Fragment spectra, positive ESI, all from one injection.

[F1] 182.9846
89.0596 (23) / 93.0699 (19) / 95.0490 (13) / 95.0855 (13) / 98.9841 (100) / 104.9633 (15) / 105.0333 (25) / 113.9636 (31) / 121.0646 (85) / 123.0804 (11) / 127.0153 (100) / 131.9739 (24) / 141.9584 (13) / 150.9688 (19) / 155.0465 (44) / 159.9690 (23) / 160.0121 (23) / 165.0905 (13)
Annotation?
Likely iron adduct ion: FeC5H7N2O2+. This scan alone may not settle the call. Retention 2.9 min.

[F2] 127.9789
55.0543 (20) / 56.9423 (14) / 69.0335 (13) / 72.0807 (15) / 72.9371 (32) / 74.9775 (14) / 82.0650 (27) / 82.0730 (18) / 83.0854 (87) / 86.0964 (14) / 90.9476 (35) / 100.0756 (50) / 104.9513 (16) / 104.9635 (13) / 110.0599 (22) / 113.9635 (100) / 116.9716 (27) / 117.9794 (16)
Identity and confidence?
Likely iron adduct ion: FeC3H6NO+. This scan alone may not settle the call. Retention 2.9 min.

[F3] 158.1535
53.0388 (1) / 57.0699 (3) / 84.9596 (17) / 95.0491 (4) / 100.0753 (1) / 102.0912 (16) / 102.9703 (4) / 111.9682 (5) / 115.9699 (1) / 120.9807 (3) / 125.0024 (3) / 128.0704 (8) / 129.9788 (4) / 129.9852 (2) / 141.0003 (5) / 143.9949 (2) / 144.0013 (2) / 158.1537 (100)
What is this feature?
Tentative composition C9H20NO+. This spectrum alone may not be enough to confirm it. Retention 2.9 min.

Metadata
Mass spectrometer: Q Exactive HF
Run details: extract: solid-phase extraction (HLB disk), acetonitrile/water 10:90; setting: river, Luxembourg monitoring; material: river surface water; method: LC-HRMS Q Exactive HF, positive mode
Data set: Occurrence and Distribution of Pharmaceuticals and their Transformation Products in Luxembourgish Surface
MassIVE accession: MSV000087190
